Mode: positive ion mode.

{"id": "F1", "chargeState": "1+", "pepmass": 281.1494, "ions": {"81.0703": [1, "C6H9+"], "85.0292": [1, "C4H5O2+"], "85.0656": [2, "C5H9O+"], "95.0864": [1, "C7H11+"], "100.0756": [2, "C5H10NO+"], "103.0754": [4, "C5H11O2+"], "107.0503": 2, "120.0820": 2, "121.0285": [9, "C7H5O2+"], "133.0653": [1, "C9H9O+"], "134.0599": [8, "C8H8NO+"], "163.0392": [3, "C9H7O3+"], "174.9716": 3, "176.0707": [4, "C10H10NO2+"], "177.0086": 1, "219.0205": 1, "220.0972": [13, "C12H14NO3+"], "235.1217": 1, "235.1441": [22, "C13H19N2O2+"], "236.1511": [4, "C13H20N2O2+•"], "281.1492": [100, "C14H21N2O4+ precursor"]}}
Result: Likely formula C14H20N2O4 ([M+H]+, ion C14H21N2O4+). This scan alone may not settle the call. It comes off at 0.5 min.

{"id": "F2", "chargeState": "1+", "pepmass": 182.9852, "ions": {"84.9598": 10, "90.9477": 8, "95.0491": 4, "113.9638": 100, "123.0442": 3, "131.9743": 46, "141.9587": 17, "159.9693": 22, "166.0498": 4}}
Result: Reads as inorganic or metal-containing ion. It comes off at 0.6 min.

{"id": "F3", "chargeState": "1+", "pepmass": 297.0577, "ions": {"88.0758": 4, "101.0597": [6, "C5H9O2+"], "135.0053": [66, "C5H4NaO3+"], "136.0088": 4, "185.0421": [100, "C6H10NaO5+"], "186.0455": 8, "297.0576": [33, "C11H14NaO8+ precursor"]}}
Result: Tentative composition C11H14NaO8+. It comes off at 0.5 min.
Possible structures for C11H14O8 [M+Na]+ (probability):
O=C(OC1OC(CO)C(O)C(O)C1O)c1ccco1 (in silico), p=13%
Erigeroside, O=c1ccocc1OC1OC(CO)C(O)C(O)C1O, p=3%
none of these, p=84%

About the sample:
Organism or sample type: Zea mays
Instrument: Q-Exactive
Preparation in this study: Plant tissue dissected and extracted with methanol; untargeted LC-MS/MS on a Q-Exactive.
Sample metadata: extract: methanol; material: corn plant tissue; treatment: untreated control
Dataset: Corn-Bacillus Interaction V
Tags: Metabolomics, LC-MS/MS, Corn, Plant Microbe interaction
